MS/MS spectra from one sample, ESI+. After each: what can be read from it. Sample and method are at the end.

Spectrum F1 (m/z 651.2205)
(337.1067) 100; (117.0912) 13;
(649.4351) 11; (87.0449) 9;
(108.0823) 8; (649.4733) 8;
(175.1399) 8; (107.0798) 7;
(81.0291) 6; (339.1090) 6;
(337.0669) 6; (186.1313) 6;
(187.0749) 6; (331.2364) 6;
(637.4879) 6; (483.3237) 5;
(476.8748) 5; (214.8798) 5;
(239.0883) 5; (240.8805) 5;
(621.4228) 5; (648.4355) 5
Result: Ion formula probably C36H36NaO10+. (p = 0.80). Observed at 455 s.
Peak assignments: 117.0912 C6H13O2+; 187.0749 C12H11O2+; 239.0883 C10H16NaO5+; 337.0669 C17H14NaO6+; 337.1067 C20H17O5+

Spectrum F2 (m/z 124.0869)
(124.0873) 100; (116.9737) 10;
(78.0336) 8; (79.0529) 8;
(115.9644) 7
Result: Ion C6H10N3+, likely [M+H]+ of C6H9N3; structure open. Observed at 456 s.

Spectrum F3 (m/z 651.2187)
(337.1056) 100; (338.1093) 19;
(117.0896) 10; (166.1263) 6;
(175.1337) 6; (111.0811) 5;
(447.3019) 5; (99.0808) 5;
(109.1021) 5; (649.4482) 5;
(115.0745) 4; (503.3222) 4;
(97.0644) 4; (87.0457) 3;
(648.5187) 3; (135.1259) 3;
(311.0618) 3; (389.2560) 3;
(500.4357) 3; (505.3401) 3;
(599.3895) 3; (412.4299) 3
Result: Ion formula probably C36H36NaO10+. A better scan would help confirm this. (p = 0.78). Observed at 456 s.
Peak assignments: 99.0808 C6H11O+; 111.0811 C7H11O+; 115.0745 C6H11O2+; 337.1056 C20H17O5+

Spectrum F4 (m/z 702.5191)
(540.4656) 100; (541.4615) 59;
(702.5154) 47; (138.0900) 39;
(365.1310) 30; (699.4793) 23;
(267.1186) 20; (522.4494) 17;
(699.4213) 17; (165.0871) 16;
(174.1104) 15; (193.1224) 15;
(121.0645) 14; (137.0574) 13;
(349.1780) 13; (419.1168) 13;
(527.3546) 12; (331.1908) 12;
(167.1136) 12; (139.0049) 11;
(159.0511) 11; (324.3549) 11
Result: Precursor loses C6H10O5 to 540.4656. By mass alone: 121.0645 C8H9O+. No formula scored well. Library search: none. Observed at 457 s.

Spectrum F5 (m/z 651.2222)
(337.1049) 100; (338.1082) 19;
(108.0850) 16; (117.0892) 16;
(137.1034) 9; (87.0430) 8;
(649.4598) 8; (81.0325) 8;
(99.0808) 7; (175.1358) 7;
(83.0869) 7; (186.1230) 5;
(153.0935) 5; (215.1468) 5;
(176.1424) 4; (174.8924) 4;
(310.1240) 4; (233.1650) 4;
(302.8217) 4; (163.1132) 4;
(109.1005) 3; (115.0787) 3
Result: Ion formula probably C36H36NaO10+. A better scan would help confirm this. (p = 0.80). Observed at 458 s.
Peak assignments: 81.0325 C5H5O+; 87.0430 C4H7O2+; 99.0808 C6H11O+; 337.1049 C18H18NaO5+

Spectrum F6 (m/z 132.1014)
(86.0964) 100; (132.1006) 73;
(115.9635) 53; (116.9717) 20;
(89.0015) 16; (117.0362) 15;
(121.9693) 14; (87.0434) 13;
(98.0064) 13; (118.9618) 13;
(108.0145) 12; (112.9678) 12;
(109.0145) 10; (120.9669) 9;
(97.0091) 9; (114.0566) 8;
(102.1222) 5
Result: Ion formula probably C6H14NO2+. A better scan would help confirm this. Observed at 459 s.

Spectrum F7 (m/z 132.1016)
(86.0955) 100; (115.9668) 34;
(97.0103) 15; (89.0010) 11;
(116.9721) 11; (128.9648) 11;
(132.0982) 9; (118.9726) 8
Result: [M+H]+ of C6H13NO2; a weak lead is Leucine, CC(C)CC(N)C(=O)O or something close to it. Class: Carboxylic acids and derivatives. (p = 0.53). Observed at 460 s.
Structure candidates for C6H13NO2 [M+H]+, most likely first: Leucine, CC(C)CC(N)C(=O)O: 0.53; Isoleucine, CCC(C)C(N)C(=O)O: 0.06; other: 0.41
Peak assignments: 86.0955 C5H12N+ (loss of CH2O2)

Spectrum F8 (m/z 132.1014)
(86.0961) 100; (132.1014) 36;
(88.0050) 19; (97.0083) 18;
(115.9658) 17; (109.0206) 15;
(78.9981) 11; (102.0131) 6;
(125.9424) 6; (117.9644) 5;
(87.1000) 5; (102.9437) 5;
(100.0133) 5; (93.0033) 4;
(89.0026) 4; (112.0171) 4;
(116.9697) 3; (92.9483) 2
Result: [M+H]+ of C6H13NO2; a weak lead is Leucine, CC(C)CC(N)C(=O)O or something close to it. Class: Carboxylic acids and derivatives. A better scan would help confirm this. (p = 0.50). Observed at 461 s.
Structure candidates for C6H13NO2 [M+H]+, most likely first: Leucine, CC(C)CC(N)C(=O)O: 0.50; Isoleucine, CCC(C)C(N)C(=O)O: 0.09; other: 0.41
Peak assignments: 86.0961 C5H12N+ (loss of CH2O2); 132.1014 precursor

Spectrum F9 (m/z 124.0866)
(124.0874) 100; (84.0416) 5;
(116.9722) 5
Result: Ion formula probably C6H10N3+. A better scan would help confirm this. Observed at 463 s.

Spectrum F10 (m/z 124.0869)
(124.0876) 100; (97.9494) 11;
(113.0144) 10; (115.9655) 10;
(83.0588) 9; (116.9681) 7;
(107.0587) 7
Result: The ion is C6H10N3+. A better scan would help confirm this. Observed at 464 s.

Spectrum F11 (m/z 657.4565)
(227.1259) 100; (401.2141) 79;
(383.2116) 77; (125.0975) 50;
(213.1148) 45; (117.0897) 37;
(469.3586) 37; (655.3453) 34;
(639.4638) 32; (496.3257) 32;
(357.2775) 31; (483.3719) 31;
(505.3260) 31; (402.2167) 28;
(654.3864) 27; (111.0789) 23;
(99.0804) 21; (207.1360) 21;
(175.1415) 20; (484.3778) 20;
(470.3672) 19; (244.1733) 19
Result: The ion is C36H65O10+. A better scan would help confirm this. Some main peaks are unassigned, so the spectrum may be mixed. Observed at 466 s.

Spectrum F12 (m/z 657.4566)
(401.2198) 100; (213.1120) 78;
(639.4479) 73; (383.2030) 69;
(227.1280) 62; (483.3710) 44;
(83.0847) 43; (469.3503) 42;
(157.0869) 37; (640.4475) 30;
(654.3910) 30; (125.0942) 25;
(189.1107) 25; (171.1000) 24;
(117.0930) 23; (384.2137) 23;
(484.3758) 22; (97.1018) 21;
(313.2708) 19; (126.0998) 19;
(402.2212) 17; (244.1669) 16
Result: The ion is C36H65O10+. A better scan would help confirm this. Observed at 467 s.

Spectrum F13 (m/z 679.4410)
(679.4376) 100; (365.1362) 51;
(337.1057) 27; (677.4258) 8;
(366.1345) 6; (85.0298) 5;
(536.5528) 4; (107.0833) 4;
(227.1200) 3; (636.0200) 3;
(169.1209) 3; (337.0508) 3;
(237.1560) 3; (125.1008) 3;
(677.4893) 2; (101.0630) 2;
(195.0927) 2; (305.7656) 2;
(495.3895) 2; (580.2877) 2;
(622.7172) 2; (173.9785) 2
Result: Ion formula probably C36H64NaO10+. Observed at 467 s.
Peak assignments: 495.3895 C26H55O8+ (loss of C10H9NaO2); 679.4376 precursor

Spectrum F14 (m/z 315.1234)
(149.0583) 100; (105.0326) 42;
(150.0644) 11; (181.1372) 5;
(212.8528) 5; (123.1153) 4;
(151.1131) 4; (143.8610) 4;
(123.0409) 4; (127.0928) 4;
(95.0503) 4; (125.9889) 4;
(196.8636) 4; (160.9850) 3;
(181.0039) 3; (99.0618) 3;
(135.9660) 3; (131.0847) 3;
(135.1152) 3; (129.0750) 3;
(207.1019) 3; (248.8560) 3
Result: The ion is C18H19O5+. A better scan would help confirm this. Observed at 467 s.

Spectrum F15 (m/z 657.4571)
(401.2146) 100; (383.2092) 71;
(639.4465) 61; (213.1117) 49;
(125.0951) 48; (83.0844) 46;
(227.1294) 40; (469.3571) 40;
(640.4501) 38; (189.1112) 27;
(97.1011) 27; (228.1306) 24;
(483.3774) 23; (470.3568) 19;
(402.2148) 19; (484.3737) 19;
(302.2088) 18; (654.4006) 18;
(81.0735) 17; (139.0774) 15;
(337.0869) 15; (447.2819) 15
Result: The ion is C36H65O10+. A better scan would help confirm this. Observed at 468 s.

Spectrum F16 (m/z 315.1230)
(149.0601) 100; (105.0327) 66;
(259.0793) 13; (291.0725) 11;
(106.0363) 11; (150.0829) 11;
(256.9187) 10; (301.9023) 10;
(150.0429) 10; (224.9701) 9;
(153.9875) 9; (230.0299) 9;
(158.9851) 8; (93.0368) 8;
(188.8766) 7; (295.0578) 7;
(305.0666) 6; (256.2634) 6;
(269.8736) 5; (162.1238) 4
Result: Likely Diethylene glycol dibenzoate, O=C(OCCOCCOC(=O)c1ccccc1)c1ccccc1 (C18H18O5, [M+H]+). (p = 0.77). Observed at 468 s.
Structure candidates for C18H18O5 [M+H]+, most likely first: Diethylene glycol dibenzoate, O=C(OCCOCCOC(=O)c1ccccc1)c1ccccc1: 0.77; other: 0.23
Peak assignments: 105.0327 C7H5O+ benzoyl; 149.0601 C9H9O2+ (*CCOC(=O)c1ccccc1)

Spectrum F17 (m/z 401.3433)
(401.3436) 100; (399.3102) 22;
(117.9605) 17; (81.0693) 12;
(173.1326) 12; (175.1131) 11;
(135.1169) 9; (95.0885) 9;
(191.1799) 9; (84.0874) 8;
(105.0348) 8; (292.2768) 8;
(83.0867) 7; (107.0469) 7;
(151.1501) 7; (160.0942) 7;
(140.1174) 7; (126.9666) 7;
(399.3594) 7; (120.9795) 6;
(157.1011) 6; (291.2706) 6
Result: By mass alone: 173.1326 C13H17+, 157.1011 C12H13+, 135.1169 C10H15+, 81.0693 C6H9+. No formula scored well. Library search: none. Observed at 470 s.

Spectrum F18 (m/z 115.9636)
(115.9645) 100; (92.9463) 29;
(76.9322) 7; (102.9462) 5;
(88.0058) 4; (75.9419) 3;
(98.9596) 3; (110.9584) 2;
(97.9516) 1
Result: Reads as inorganic or metal-containing ion. (p = 0.80). Observed at 471 s.

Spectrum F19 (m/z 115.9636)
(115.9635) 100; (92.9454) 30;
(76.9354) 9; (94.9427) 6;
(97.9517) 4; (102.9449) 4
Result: Reads as inorganic or metal-containing ion. (p = 0.65). Observed at 473 s.

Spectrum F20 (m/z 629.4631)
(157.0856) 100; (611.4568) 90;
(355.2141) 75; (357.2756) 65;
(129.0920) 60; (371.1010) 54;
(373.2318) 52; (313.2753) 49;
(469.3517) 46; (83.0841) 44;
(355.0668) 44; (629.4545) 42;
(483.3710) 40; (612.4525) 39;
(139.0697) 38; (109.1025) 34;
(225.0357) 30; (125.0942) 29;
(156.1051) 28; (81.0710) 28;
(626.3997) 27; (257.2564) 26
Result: Ion formula probably C36H61N4O5+. Observed at 473 s.

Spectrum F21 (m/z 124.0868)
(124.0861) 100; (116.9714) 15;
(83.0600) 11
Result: The ion is C6H10N3+. A better scan would help confirm this. Observed at 475 s.

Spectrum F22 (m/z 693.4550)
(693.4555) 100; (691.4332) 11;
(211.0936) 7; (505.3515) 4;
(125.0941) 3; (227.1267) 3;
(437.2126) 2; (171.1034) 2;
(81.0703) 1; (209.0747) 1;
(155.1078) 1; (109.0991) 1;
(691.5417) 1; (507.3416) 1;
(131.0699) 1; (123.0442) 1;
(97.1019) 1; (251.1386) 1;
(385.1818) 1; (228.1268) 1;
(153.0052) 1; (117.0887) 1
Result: The ion is C37H66NaO10+. Class: Glycerolipids. A better scan would help confirm this. (p = 0.96). Observed at 476 s.
Peak assignments: 81.0703 C6H9+; 97.1019 C7H13+; 123.0442 C7H7O2+; 125.0941 C6H14NaO+; 131.0699 C6H11O3+; 211.0936 C9H16NaO4+; 227.1267 C12H19O4+; 385.1818 C17H30NaO8+; 437.2126 C21H34NaO8+; 505.3515 C30H49O6+ (loss of C7H17NaO4); 693.4555 precursor

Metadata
Organism or sample type: Homo sapiens
MS platform: maXis
Preparation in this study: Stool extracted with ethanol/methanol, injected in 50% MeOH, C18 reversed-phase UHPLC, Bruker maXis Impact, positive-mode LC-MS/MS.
Material: stool
Recent antibiotic use: <6 months
Extract: ethanol extraction
Study: CMI - UVA Fecal Metabolomics 10.11.2018
Keywords: CMI, GNPS, Fecal, Metabolomics
